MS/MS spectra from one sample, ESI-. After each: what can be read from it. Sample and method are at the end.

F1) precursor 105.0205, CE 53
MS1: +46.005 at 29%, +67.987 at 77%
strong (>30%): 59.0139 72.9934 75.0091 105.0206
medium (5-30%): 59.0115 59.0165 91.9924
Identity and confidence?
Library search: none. No confident formula. Losses from the precursor: CH2O to 75.0091, CH4O to 72.9934, CH2O2 to 59.0139. Low-mass fragments fit 75.0091 C2H3O3-, 72.9934 C2HO3-, 59.0139 C2H3O2-. tR 625 s.

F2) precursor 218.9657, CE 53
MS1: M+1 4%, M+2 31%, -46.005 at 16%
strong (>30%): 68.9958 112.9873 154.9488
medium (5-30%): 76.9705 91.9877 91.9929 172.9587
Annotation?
Ion formula probably C3H2ClF6O2-. This scan alone may not settle the call. Much of the strong signal is not assigned to this ion. tR 625 s.

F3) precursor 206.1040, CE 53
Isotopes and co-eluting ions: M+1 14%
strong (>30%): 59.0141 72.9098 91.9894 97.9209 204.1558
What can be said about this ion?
Ion formula probably C8H16NO5-. This scan alone may not settle the call. Much of the strong signal is not assigned to this ion. tR 625 s.

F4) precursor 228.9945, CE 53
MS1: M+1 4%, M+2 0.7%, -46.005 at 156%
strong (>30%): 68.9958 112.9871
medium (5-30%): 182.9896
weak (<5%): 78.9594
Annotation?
Ion formula probably C4H3F6O4-. (p = 0.84). tR 628 s.
Peak assignments: 68.9958 CF3- (loss of C3H3F3O4); 182.9896 C3HF6O2- (loss of CH2O2)

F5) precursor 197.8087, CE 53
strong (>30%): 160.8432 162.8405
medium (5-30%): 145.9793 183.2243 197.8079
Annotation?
Reads as inorganic or metal-containing ion. (p = 0.65). tR 628 s.

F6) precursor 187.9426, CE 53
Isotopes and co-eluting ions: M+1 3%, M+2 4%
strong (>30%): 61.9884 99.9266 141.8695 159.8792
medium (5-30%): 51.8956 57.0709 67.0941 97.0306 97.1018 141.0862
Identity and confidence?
Reads as inorganic or metal-containing ion. (p = 0.80). tR 628 s.

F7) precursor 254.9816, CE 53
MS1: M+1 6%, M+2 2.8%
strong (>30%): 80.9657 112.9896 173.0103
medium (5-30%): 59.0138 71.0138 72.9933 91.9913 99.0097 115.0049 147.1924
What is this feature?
Ion formula probably C6H7O9S-. (p = 0.72). tR 631 s.
Peak assignments: 59.0138 C2H3O2- (loss of C4H4O7S); 71.0138 C3H3O2- (loss of C3H4O7S); 72.9933 C2HO3- (loss of C4H6O6S); 80.9657 HO3S- (loss of C6H6O6); 99.0097 C4H3O3- (loss of C2H4O6S); 173.0103 C6H5O6- (loss of H2O3S)

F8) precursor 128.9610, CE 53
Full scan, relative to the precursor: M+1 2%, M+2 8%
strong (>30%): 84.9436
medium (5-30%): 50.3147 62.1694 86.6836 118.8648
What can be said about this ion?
Reads as inorganic or metal-containing ion. This scan alone may not settle the call. (p = 0.78). tR 634 s.

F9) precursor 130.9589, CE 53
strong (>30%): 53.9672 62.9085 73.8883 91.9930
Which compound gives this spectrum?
Reads as inorganic or metal-containing ion. (p = 0.65). tR 635 s.

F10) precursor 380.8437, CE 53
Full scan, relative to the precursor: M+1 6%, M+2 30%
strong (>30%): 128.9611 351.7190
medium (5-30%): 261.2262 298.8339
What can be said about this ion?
Reads as inorganic or metal-containing ion. (p = 0.65). tR 638 s.

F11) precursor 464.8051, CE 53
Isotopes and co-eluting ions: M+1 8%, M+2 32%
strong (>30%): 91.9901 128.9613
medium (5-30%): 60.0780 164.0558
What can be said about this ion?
Reads as inorganic or metal-containing ion. This scan alone may not settle the call. (p = 0.78). tR 638 s.

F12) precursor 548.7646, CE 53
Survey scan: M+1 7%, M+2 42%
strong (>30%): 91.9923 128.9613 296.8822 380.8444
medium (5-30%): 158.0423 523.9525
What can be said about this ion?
Reads as inorganic or metal-containing ion. (p = 0.80). tR 641 s.

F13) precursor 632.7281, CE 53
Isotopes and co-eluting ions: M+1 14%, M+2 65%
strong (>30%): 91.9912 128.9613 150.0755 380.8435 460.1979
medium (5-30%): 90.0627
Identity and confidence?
Reads as inorganic or metal-containing ion. This scan alone may not settle the call. (p = 0.78). tR 641 s.

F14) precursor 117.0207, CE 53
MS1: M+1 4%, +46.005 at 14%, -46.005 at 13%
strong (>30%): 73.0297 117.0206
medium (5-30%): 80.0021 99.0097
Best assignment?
Ion formula probably C5HN4-. This ion alone may not settle the call. tR 647 s.

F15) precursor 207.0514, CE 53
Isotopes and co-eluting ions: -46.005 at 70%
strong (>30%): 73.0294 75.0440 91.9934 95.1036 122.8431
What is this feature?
Ion formula probably C7H11O7-. This scan alone may not settle the call. Much of the strong signal is not assigned to this ion. tR 647 s.

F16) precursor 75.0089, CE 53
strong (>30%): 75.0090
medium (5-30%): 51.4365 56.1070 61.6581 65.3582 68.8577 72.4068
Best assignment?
Ion formula probably C2H3O3-. This scan alone may not settle the call. tR 648 s.

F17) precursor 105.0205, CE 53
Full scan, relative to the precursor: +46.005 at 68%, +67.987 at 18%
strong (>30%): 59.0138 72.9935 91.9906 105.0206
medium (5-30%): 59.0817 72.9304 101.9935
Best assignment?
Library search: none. No confident formula. Losses from the precursor: CH4O to 72.9935. Low-mass fragments fit 72.9935 C2HO3-, 59.0138 C2H3O2-. tR 650 s.

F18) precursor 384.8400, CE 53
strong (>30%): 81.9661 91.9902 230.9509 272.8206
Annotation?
Reads as inorganic or metal-containing ion. (p = 0.65). tR 651 s.

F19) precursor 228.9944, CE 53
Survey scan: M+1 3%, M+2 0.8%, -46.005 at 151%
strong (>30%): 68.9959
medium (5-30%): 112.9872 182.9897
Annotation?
Ion formula probably C4H3F6O4-. (p = 0.84). tR 653 s.
Peak assignments: 68.9959 CF3- (loss of C3H3F3O4); 182.9897 C3HF6O2- (loss of CH2O2)

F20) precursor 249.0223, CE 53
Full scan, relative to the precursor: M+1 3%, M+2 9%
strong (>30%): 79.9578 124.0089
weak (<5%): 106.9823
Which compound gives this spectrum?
Reads as calcium adduct ion (CaC12H7N3O-). (p = 0.71). tR 657 s.

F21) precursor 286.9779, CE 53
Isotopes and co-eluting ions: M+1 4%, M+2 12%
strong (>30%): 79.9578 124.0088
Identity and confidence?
Reads as inorganic or metal-containing ion. This scan alone may not settle the call. (p = 0.78). tR 657 s.

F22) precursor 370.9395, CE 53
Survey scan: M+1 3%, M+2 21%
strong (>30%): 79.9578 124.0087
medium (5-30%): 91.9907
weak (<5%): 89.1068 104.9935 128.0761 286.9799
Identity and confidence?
Reads as inorganic or metal-containing ion. (p = 0.80). tR 657 s.

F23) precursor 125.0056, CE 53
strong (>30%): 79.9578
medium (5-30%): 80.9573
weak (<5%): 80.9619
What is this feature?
Reads as inorganic or metal-containing ion. (p = 0.80) The spectrum may be mixed. tR 660 s.

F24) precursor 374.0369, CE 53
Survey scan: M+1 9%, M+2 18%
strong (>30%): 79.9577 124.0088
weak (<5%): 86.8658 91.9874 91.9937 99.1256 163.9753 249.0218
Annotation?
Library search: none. Tentative formulas, best first: C17H13ClN3O3S- (score 0.42, explains 80%). tR 660 s.

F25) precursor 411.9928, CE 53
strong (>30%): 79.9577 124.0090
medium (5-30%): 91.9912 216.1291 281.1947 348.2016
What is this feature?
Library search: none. Tentative formulas, best first: C16H12Cl2N3O4S- (score 0.44, explains 61%). tR 663 s.

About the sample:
Mass spectrometer: Thermo Q Exactive Orbitrap
Preparation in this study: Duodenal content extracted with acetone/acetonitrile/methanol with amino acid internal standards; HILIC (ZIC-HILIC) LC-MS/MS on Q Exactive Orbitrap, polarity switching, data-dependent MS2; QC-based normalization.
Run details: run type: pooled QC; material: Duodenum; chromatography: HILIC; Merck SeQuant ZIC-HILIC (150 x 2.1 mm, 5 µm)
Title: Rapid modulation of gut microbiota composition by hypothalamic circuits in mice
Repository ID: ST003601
